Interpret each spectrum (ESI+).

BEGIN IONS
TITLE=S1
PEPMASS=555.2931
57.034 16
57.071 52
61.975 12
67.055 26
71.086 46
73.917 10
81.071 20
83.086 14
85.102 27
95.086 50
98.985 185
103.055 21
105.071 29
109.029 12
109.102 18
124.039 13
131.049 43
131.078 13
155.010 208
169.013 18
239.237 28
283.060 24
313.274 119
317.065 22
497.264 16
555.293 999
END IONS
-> A weak lead: LPI 16:0, C25H49O12P, [M+H-H2O]+. Energy setting: 27.5.
Peak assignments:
  m/z 57.034 C3H5O+
  m/z 57.071 C4H9+
  m/z 67.055 C5H7+
  m/z 71.086 C5H11+
  m/z 81.071 C6H9+
  m/z 83.086 C6H11+
  m/z 85.102 C6H13+
  m/z 95.086 C7H11+
  m/z 98.985 H4O4P+
  m/z 103.055 C8H7+
  m/z 105.071 C8H9+
  m/z 109.029 C6H5O2+
  m/z 109.102 C8H13+
  m/z 131.049 C9H7O+
  m/z 155.010 C3H8O5P+
  m/z 169.013 C7H5O5+
  m/z 239.237 C16H31O+
  m/z 313.274 C19H37O3+
  m/z 555.293 precursor

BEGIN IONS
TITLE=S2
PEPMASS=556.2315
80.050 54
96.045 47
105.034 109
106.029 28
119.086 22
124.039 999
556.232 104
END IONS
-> Low-mass fragments fit 124.039 C6H6NO2+, 80.050 C5H6N+. Energy setting: 27.5.

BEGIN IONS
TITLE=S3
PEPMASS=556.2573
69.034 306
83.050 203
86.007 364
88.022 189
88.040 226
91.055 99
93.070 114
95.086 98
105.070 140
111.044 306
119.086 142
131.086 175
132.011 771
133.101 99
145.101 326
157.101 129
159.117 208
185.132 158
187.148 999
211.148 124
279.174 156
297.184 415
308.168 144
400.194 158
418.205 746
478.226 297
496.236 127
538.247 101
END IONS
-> Best ion formula, uncertain: C27H42NO9S+. Energy setting: 27.5.
Peak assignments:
  m/z 69.034 C4H5O+
  m/z 83.050 C5H7O+
  m/z 86.007 C3H4NS+
  m/z 88.022 C3H6NS+
  m/z 88.040 C3H6NO2+
  m/z 91.055 C7H7+
  m/z 93.070 C7H9+
  m/z 95.086 C7H11+
  m/z 105.070 C8H9+
  m/z 111.044 C6H7O2+
  m/z 119.086 C9H11+
  m/z 131.086 C10H11+
  m/z 132.011 C4H6NO2S+
  m/z 133.101 C10H13+
  m/z 145.101 C11H13+
  m/z 157.101 C12H13+
  m/z 159.117 C12H15+
  m/z 185.132 C14H17+
  m/z 187.148 C14H19+
  m/z 211.148 C16H19+
  m/z 279.174 C20H23O+
  m/z 297.184 C20H25O2+
  m/z 308.168 C17H26NO2S+
  m/z 418.205 C23H32NO4S+
  m/z 478.226 C25H36NO6S+ (C2H6O3 lost)
  m/z 496.236 C25H38NO7S+ (C2H4O2 lost)
  m/z 538.247 C27H40NO8S+ (H2O lost)

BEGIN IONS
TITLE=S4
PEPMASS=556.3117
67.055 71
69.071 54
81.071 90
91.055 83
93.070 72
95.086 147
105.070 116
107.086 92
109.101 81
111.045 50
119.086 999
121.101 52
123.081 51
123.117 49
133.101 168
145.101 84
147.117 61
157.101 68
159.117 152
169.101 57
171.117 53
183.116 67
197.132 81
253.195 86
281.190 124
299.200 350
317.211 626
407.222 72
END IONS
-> Best ion formula, uncertain: C28H46NO10+. Energy setting: 27.5.
Peak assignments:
  m/z 67.055 C5H7+
  m/z 69.071 C5H9+
  m/z 81.071 C6H9+
  m/z 91.055 C7H7+
  m/z 93.070 C7H9+
  m/z 95.086 C7H11+
  m/z 105.070 C8H9+
  m/z 107.086 C8H11+
  m/z 109.101 C8H13+
  m/z 111.045 C6H7O2+
  m/z 119.086 C9H11+
  m/z 121.101 C9H13+
  m/z 123.081 C8H11O+
  m/z 123.117 C9H15+
  m/z 133.101 C10H13+
  m/z 145.101 C11H13+
  m/z 147.117 C11H15+
  m/z 157.101 C12H13+
  m/z 159.117 C12H15+
  m/z 169.101 C13H13+
  m/z 171.117 C13H15+
  m/z 183.116 C14H15+
  m/z 197.132 C15H17+
  m/z 253.195 C19H25+
  m/z 281.190 C20H25O+
  m/z 299.200 C20H27O2+
  m/z 317.211 C20H29O3+
  m/z 407.222 C26H31O4+

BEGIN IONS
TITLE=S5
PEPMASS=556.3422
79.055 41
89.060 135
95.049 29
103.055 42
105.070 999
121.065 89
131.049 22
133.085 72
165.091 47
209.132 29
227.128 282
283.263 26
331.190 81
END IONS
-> Tentative formulas, best first: C36H46NO4+ (80% of fragment height). If C36H46NO4+: peaks explained: 331.190 C20H27O4+, 227.128 C12H19O4+, 165.091 C10H13O2+, 121.065 C8H9O+, 105.070 C8H9+, 103.055 C8H7+, 79.055 C6H7+. Energy setting: 27.5.

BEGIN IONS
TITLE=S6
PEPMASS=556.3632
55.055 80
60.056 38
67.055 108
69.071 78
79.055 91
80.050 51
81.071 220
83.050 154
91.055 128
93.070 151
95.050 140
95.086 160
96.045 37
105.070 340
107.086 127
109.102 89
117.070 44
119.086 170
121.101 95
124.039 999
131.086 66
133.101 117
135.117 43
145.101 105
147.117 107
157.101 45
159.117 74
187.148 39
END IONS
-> Best ion formula, uncertain: C33H50NO6+. Energy setting: 27.5.
Peak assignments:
  m/z 55.055 C4H7+
  m/z 67.055 C5H7+
  m/z 69.071 C5H9+
  m/z 79.055 C6H7+
  m/z 80.050 C5H6N+
  m/z 81.071 C6H9+
  m/z 83.050 C5H7O+
  m/z 91.055 C7H7+
  m/z 93.070 C7H9+
  m/z 95.050 C6H7O+
  m/z 95.086 C7H11+
  m/z 105.070 C8H9+
  m/z 107.086 C8H11+
  m/z 109.102 C8H13+
  m/z 117.070 C9H9+
  m/z 119.086 C9H11+
  m/z 121.101 C9H13+
  m/z 124.039 C6H6NO2+
  m/z 131.086 C10H11+
  m/z 133.101 C10H13+
  m/z 135.117 C10H15+
  m/z 145.101 C11H13+
  m/z 147.117 C11H15+
  m/z 157.101 C12H13+
  m/z 159.117 C12H15+

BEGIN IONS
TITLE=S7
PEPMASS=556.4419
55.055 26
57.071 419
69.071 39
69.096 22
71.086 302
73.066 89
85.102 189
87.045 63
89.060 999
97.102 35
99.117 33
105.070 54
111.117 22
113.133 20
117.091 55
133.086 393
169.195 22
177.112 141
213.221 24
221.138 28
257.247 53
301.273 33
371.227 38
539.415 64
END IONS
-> [M+NH4]+ of C28H58O9; probably Octaethylene glycol monododecyl ether, CCCCCCCCCCCCOCCOCCOCCOCCOCCOCCOCCOCCO or a near isomer. Energy setting: 27.5.
Possible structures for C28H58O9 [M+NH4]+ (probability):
  0.74 Octaethylene glycol monododecyl ether, CCCCCCCCCCCCOCCOCCOCCOCCOCCOCCOCCOCCO
  0.26 not listed
Peak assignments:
  m/z 57.071 C4H9+
  m/z 71.086 C5H11+
  m/z 73.066 C4H9O+
  m/z 85.102 C6H13+
  m/z 87.045 C4H7O2+
  m/z 89.060 C4H9O2+
  m/z 105.070 C8H9+
  m/z 117.091 C6H13O2+
  m/z 133.086 C6H13O3+
  m/z 177.112 C8H17O4+
  m/z 257.247 C16H33O2+
  m/z 539.415 C28H59O9+ (NH3 lost)

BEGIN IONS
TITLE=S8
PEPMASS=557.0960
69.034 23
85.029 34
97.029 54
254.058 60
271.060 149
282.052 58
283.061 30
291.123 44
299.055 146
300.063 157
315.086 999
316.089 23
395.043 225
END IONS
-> C23H25O14S+; most likely C23H24O14S as [M+H]+. No structure assigned. Energy setting: 27.5.
Peak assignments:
  m/z 97.029 C5H5O2+
  m/z 271.060 C15H11O5+
  m/z 291.123 C16H19O5+
  m/z 299.055 C16H11O6+
  m/z 300.063 C16H12O6+•
  m/z 315.086 C17H15O6+
  m/z 395.043 C17H15O9S+

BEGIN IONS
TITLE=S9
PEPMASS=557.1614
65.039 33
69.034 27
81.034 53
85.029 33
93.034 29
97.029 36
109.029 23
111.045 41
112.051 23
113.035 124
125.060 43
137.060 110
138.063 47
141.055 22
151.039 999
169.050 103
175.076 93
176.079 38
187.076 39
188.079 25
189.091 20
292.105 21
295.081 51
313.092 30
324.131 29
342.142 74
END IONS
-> Best ion formula, uncertain: C23H29N2O14+. Energy setting: 27.5.
Peak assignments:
  m/z 81.034 C5H5O+
  m/z 111.045 C6H7O2+
  m/z 113.035 C4H5N2O2+
  m/z 125.060 C7H9O2+
  m/z 137.060 C8H9O2+
  m/z 151.039 C8H7O3+
  m/z 169.050 C8H9O4+
  m/z 175.076 C11H11O2+
  m/z 295.081 C14H15O7+

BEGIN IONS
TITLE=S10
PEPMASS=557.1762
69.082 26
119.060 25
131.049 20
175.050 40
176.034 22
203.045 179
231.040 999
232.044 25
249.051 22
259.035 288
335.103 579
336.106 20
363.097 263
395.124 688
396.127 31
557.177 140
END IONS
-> Precursor loses C6H10O5 to 395.124. Tentative formulas, best first: C27H29N2O11+ (92% of fragment height). Energy setting: 27.5.

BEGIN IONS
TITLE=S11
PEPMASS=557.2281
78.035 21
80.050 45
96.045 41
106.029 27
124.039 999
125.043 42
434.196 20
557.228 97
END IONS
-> Best ion formula, uncertain: C32H33N2O7+. Energy setting: 27.5.
Peak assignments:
  m/z 80.050 C5H6N+
  m/z 96.045 C5H6NO+
  m/z 124.039 C6H6NO2+
  m/z 557.228 precursor

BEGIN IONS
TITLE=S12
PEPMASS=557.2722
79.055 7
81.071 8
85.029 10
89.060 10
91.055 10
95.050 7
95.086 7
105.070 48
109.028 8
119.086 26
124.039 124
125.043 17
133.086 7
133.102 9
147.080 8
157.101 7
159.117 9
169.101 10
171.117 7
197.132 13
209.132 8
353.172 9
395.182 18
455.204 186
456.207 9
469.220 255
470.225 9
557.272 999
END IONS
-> Best ion formula, uncertain: C29H42NaO9+. Energy setting: 27.5.
Peak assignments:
  m/z 105.070 C8H9+
  m/z 119.086 C9H11+
  m/z 197.132 C15H17+
  m/z 395.182 C22H28NaO5+
  m/z 455.204 C24H32NaO7+
  m/z 469.220 C25H34NaO7+ (C4H8O2 lost)
  m/z 557.272 precursor

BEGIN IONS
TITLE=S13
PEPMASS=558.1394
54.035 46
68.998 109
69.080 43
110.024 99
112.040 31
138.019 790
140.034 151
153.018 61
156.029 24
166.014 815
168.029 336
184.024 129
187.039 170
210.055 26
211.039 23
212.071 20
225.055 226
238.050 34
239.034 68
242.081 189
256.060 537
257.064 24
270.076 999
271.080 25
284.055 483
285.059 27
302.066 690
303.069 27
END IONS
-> Tentative formulas, best first: C30H24NO10+ (96% of fragment height). If C30H24NO10+: fragments: 302.066 C15H12NO6+, 284.055 C15H10NO5+, 270.076 C15H12NO4+, 256.060 C14H10NO4+, 242.081 C14H12NO3+, 225.055 C14H9O3+, 187.039 C11H7O3+, 184.024 C7H6NO5+, 168.029 C7H6NO4+, 166.014 C7H4NO4+, 153.018 C7H5O4+, 140.034 C6H6NO3+, 138.019 C6H4NO3+, 110.024 C5H4NO2+, 68.998 C3HO2+, 54.035 C3H4N+. Energy setting: 27.5.

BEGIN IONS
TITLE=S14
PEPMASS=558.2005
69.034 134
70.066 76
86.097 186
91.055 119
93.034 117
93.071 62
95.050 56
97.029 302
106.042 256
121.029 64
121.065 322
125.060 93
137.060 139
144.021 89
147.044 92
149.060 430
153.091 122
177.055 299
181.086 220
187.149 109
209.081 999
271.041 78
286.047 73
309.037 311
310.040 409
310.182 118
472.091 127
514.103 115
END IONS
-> Tentative formulas, best first: C25H36NO11S+ (92% of fragment height). If C25H36NO11S+: main product ions: 472.091 C19H22NO11S+, 310.040 C9H12NO11+, 209.081 C11H13O4+, 187.149 C14H19+, 181.086 C10H13O3+, 177.055 C10H9O3+, 153.091 C9H13O2+, 149.060 C9H9O2+, 147.044 C9H7O2+, 137.060 C8H9O2+, 125.060 C7H9O2+, 121.065 C8H9O+, 121.029 C7H5O2+, 97.029 C5H5O2+, 95.050 C6H7O+, 93.071 C7H9+, 93.034 C6H5O+, 91.055 C7H7+, 69.034 C4H5O+. Energy setting: 27.5.

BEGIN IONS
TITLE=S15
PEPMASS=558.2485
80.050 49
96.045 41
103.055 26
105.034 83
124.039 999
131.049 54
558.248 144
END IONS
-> [M+H]+ of C33H35NO7; a weak lead is Scutebarbatine Y, CC1=CCCC2C1(C)C(OC(=O)c1ccccc1)C(OC(=O)c1cccnc1)C(C)(O)C2(C)C=CC1=CC(=O)OC1 or something close to it. Class: Prenol lipids. Energy setting: 27.5.
Possible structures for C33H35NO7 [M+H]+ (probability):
  0.14 Scutebarbatine B, CC1=CCCC2C1(C)C(OC(=O)c1cccnc1)C(OC(=O)c1ccccc1)C(C)(O)C2(C)C=CC1=CC(=O)OC1
  0.13 Scutebarbatine Y, CC1=CCCC2C1(C)C(OC(=O)c1ccccc1)C(OC(=O)c1cccnc1)C(C)(O)C2(C)C=CC1=CC(=O)OC1
  0.73 not listed
Peak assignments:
  m/z 80.050 C5H6N+
  m/z 96.045 C5H6NO+
  m/z 105.034 C7H5O+
  m/z 124.039 C6H6NO2+
  m/z 131.049 C9H7O+
  m/z 558.248 precursor

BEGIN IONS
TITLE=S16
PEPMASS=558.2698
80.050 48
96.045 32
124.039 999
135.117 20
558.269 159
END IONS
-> Best ion formula, uncertain: C30H40NO9+. Energy setting: 27.5.
Peak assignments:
  m/z 80.050 C5H6N+
  m/z 124.039 C6H6NO2+
  m/z 558.269 precursor

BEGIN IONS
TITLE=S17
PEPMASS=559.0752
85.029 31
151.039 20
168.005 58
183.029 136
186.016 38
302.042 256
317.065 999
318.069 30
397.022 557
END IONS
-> C22H23O15S+; most likely C22H22O15S as [M+H]+. No structure assigned. Class: Flavonoids. Energy setting: 27.5.
Peak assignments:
  m/z 183.029 C8H7O5+
  m/z 302.042 C15H10O7+•
  m/z 317.065 C16H13O7+
  m/z 397.022 C16H13O10S+

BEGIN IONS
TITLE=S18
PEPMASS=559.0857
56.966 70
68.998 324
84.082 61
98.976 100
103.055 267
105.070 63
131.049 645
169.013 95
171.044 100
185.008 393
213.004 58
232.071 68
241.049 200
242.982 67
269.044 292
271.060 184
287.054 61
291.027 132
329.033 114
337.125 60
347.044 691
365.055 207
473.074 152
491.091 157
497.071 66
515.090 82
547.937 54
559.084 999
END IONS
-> Low-mass fragments fit 105.070 C8H9+, 103.055 C8H7+. Energy setting: 27.5.

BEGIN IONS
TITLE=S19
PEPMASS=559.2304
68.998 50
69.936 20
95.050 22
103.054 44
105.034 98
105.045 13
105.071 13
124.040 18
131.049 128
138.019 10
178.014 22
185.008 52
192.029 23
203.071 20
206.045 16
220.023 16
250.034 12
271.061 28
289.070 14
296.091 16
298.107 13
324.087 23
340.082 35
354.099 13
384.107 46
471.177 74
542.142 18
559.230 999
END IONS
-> Best ion formula, uncertain: C31H36NaO8+. Class: Prenol lipids. Energy setting: 27.5.
Peak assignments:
  m/z 68.998 C3HO2+
  m/z 95.050 C6H7O+
  m/z 103.054 C8H7+
  m/z 105.034 C7H5O+
  m/z 105.071 C8H9+
  m/z 131.049 C9H7O+
  m/z 185.008 C7H5O6+
  m/z 203.071 C12H11O3+
  m/z 271.061 C15H11O5+
  m/z 289.070 C15H13O6+
  m/z 471.177 C27H28NaO6+ (C4H8O2 lost)
  m/z 559.230 precursor

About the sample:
Species named by the depositors: Scutellaria barbata
Mass spectrometer: Q Exactive
Data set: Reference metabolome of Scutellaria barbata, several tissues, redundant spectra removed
